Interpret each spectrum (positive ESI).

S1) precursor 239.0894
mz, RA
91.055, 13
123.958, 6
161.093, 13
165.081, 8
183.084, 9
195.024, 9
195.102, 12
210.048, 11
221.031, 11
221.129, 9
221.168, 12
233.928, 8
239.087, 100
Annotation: Tentative composition C10H16NaO5+. This ion alone may not settle the call. Observed at 2.8 min.

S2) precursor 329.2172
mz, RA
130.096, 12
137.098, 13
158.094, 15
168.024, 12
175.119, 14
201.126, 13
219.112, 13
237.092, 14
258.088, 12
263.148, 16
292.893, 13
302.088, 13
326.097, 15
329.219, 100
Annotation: Tentative composition C15H29N4O4+. A better scan would help confirm this. Observed at 2.8 min.

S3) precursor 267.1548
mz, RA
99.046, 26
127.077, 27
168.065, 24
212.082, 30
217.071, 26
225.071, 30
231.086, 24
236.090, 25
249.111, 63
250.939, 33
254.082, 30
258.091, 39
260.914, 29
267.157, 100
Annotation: Tentative composition C13H24NaO4+. A better scan would help confirm this. Some main peaks are unassigned, so the spectrum may be mixed. Observed at 2.8 min.

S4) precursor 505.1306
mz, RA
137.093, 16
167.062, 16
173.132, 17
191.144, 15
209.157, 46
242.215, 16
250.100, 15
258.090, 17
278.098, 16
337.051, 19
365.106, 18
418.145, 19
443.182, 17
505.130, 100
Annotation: The ion is C22H26NaO12+. This ion alone may not settle the call. Observed at 2.9 min.

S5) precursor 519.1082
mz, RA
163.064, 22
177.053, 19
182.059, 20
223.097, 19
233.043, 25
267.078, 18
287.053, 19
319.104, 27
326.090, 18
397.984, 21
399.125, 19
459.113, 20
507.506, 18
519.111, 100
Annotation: Tentative composition C22H24NaO13+. This ion alone may not settle the call. Observed at 2.9 min.

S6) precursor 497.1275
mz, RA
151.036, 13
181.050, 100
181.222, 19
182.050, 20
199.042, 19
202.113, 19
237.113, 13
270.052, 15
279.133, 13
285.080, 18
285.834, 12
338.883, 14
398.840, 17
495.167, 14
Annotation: The ion is C22H25O13+. A better scan would help confirm this. Some main peaks are unassigned, so the spectrum may be mixed. Observed at 3.0 min.

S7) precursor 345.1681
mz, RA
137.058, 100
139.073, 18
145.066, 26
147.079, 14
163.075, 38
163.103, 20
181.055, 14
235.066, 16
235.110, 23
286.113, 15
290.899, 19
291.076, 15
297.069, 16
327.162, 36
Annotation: Ion C20H25O5+, likely [M+H]+ of C20H24O5; structure open. Some main peaks are unassigned, so the spectrum may be mixed. Observed at 3.0 min.

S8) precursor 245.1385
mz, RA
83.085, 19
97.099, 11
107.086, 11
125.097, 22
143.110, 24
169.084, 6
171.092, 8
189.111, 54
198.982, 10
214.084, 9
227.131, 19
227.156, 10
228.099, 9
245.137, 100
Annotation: Tentative composition C12H21O5+. Observed at 3.0 min.

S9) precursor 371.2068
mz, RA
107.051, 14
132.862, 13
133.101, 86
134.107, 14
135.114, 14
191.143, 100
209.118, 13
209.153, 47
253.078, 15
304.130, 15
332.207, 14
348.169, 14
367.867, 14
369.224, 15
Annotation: Tentative composition C19H31O7+. Confidence 0.60. Observed at 3.0 min.
Fragment ions: 107.051: C7H7O+ | 133.101: C10H13+ | 191.143: C13H19O+ (C6H12O6 lost) | 209.118: C12H17O3+ (C7H14O4 lost) | 209.153: C13H21O2+ (C6H10O5 lost)

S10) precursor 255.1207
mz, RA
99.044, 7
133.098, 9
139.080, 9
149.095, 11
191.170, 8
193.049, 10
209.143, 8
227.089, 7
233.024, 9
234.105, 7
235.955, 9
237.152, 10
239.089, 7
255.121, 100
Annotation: Tentative composition C11H20NaO5+. This ion alone may not settle the call. Observed at 3.0 min.

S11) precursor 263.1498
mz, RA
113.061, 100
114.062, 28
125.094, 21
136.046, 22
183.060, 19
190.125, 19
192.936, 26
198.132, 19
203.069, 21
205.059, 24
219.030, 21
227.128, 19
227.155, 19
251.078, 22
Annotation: Tentative composition C12H23O6+. A better scan would help confirm this. Some main peaks are unassigned, so the spectrum may be mixed. Observed at 3.0 min.

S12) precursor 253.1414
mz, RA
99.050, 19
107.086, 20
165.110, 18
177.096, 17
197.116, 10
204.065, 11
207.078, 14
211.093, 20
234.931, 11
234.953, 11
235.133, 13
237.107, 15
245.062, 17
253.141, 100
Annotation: Tentative composition C12H22NaO4+. A better scan would help confirm this. Observed at 3.1 min.

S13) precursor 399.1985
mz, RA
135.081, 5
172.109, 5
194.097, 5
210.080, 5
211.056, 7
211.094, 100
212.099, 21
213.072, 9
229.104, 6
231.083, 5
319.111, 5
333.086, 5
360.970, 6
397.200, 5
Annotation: Tentatively Azelaic acid, O=C(O)CCCCCCCC(=O)O (C9H16O4, [2M+Na]+). Likely class: Fatty Acyls. This ion alone may not settle the call. Confidence 0.62. Observed at 3.1 min.
Fragment ions: 135.081: C9H11O+ | 229.104: C9H18NaO5+ (C9H14O3 lost) | 231.083: C8H16NaO6+ (C10H16O2 lost)

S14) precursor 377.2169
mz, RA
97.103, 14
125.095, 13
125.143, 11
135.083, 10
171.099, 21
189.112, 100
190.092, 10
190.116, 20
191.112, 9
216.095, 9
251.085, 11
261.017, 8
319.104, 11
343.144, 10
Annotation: Likely Azelaic acid, O=C(O)CCCCCCCC(=O)O (C9H16O4, [2M+H]+). Likely class: Fatty Acyls. This ion alone may not settle the call. Confidence 0.77. Observed at 3.1 min.
Fragment ions: 125.095: C8H13O+ | 189.112: C9H17O4+ (C9H16O4 lost)

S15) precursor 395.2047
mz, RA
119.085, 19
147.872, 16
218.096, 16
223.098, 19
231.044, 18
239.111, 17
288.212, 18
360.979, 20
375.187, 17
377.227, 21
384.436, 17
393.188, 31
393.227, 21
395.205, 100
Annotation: The ion is C19H32NaO7+. This ion alone may not settle the call. Some main peaks are unassigned, so the spectrum may be mixed. Observed at 3.1 min.

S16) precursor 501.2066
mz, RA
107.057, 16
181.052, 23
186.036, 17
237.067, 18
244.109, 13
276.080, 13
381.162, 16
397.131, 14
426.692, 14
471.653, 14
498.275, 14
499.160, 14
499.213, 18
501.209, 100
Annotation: Tentative composition C25H34NaO9+. This ion alone may not settle the call. Observed at 3.2 min.

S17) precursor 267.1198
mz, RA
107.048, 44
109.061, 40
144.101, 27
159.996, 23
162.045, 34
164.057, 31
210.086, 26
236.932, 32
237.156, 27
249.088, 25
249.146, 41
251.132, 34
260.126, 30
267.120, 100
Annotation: The ion is C12H20NaO5+. This ion alone may not settle the call. Observed at 3.2 min.

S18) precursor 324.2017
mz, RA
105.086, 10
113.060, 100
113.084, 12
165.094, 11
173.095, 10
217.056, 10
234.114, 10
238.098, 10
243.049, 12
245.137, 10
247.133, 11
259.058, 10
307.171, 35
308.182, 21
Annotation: Formula candidates: C18H30NO2S+ (58% of fragment height). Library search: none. Observed at 3.2 min.

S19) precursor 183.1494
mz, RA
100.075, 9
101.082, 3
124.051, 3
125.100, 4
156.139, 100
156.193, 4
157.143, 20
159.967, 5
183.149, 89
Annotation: Ion C10H19N2O+, likely [M+H]+ of C10H18N2O; structure open. A better scan would help confirm this. Confidence 0.89. Observed at 3.3 min.
Fragment ions: 100.075: C5H10NO+ (C5H9N lost) | 156.139: C9H18NO+ (HCN lost) | 183.149: C10H19N2O+ precursor

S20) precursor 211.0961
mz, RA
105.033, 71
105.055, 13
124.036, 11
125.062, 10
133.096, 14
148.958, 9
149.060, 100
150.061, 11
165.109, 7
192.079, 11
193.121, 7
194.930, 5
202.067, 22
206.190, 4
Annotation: Ion C11H15O4+, likely [M+H]+ of C11H14O4; structure open. Confidence 0.82. Observed at 3.3 min.
Fragment ions: 105.033: C7H5O+ (C4H10O3 lost) | 105.055: C4H9O3+ (C7H6O lost) | 149.060: C9H9O2+ (C2H6O2 lost)
Structure candidates for C11H14O4 [M+H]+, most likely first: 2-(2-Hydroxyethoxy)ethyl benzoate, O=C(OCCOCCO)c1ccccc1, p=0.48 | 2-(methoxymethoxy)ethyl benzoate, COCOCCOC(=O)c1ccccc1, p=0.08 | something else, p=0.44

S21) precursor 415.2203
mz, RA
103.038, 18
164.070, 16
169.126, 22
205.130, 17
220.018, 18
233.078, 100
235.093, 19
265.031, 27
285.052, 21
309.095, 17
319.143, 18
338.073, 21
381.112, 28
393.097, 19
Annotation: Small ions: 103.038 C4H7O3+. No confident formula. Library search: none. Observed at 3.3 min.

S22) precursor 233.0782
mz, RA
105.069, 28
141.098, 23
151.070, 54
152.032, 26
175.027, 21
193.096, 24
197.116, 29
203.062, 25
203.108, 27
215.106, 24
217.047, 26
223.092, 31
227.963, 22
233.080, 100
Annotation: Tentative composition C11H14NaO4+. This ion alone may not settle the call. Some main peaks are unassigned, so the spectrum may be mixed. Observed at 3.3 min.

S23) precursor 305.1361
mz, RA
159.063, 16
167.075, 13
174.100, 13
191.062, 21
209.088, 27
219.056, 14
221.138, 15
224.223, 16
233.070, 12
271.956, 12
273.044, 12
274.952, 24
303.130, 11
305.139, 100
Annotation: Tentative composition C15H22NaO5+. This ion alone may not settle the call. Observed at 3.4 min.

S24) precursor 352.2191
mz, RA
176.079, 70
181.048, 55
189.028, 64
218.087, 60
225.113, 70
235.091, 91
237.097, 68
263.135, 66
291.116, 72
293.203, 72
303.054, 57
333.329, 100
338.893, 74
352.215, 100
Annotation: Tentative composition C20H31O5+. The selected precursor is its M+1 isotope peak. Observed at 3.4 min.

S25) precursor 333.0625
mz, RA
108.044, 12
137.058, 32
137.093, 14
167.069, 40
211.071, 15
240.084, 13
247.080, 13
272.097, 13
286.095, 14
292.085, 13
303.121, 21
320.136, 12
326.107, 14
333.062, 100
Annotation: The ion is C12H14N4NaO4S+. This ion alone may not settle the call. Observed at 3.4 min.

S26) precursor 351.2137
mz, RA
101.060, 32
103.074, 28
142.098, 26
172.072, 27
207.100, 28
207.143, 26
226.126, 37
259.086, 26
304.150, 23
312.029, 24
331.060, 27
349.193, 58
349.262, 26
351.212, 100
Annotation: Tentative composition C20H31O5+. A better scan would help confirm this. Some main peaks are unassigned, so the spectrum may be mixed. Observed at 3.5 min.

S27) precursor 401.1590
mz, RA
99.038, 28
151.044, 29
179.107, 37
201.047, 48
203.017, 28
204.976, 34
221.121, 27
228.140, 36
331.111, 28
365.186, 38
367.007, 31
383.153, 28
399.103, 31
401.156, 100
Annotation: Tentative composition C22H25O7+. A better scan would help confirm this. Some main peaks are unassigned, so the spectrum may be mixed. Observed at 3.5 min.

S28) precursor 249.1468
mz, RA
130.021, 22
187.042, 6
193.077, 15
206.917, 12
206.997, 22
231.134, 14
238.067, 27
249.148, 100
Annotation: Tentative composition C13H22NaO3+. This ion alone may not settle the call. Observed at 3.5 min.

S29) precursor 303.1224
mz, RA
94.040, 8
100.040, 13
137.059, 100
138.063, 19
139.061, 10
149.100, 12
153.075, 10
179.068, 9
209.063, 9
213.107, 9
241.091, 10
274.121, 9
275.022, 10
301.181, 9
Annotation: Tentative composition C17H19O5+. Confidence 0.58. Observed at 3.5 min.
Fragment ions: 137.059: C8H9O2+ (C9H10O3 lost) | 153.075: C5H13O5+ (C12H6 lost)

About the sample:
Mass spectrometer: maXis
This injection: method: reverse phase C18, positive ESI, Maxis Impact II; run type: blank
Study: Lululemon clothes study
MassIVE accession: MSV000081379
